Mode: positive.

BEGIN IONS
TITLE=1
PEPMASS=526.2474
410.2657 999 C23H38O6+•
335.2342 701
411.2736 378 C23H39O6+
185.1313 169 C14H17+
493.9358 157
209.1255 145
183.1630 141
76.0382 138 C2H6NO2+
336.2391 138
120.0778 135
268.2094 132 C16H30NS+
211.1419 123
306.2873 120
428.2797 117 C26H38NO4+ (loss of H2O4S)
262.1807 114
343.2039 111 C25H27O+
443.1570 111
148.1236 108 C11H16+•
END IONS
Ion formula probably C26H40NO8S+. Elutes at 3.5 min.
Possible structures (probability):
- Glycocholenate sulfate, CC(C=CC(=O)NCC(=O)O)C1CCC2C3C(O)CC4CC(OS(=O)(=O)O)CCC4(C)C3CC(O)C12C as [M+H-H2O]+ 7%
- CC(CCC(=O)NCC(=O)O)C1CCC2C3C(=O)C=C4CC(OS(=O)(=O)O)CCC4(C)C3CCC12C as [M+H]+ 4%
- not listed 89%

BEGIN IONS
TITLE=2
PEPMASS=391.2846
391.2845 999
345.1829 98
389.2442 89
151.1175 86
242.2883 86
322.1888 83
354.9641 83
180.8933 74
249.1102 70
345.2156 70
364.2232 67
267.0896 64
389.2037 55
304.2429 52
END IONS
Ion formula probably C24H39O4+. Another ion of the same compound would help confirm this. Elutes at 7.3 min.

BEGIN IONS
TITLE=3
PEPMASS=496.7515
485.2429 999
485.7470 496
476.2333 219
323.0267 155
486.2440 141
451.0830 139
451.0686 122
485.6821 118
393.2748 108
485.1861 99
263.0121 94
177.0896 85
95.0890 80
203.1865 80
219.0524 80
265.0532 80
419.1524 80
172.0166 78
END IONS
Not annotated. Elutes at 4.7 min.

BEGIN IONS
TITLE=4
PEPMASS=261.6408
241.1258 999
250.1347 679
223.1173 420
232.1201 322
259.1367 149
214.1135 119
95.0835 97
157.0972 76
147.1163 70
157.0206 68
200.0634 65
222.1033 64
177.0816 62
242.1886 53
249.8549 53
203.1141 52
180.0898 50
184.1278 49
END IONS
No annotation. Elutes at 4.2 min.

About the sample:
Source: Homo sapiens
MS platform: impact
Sample: material: feces; time: day 2; extract: ethanol-water (9:1); clinical group: healthy; method: C18 reverse phase, ESI positive, Maxis Impact HD
Dataset: Malawi Legume Study
MassIVE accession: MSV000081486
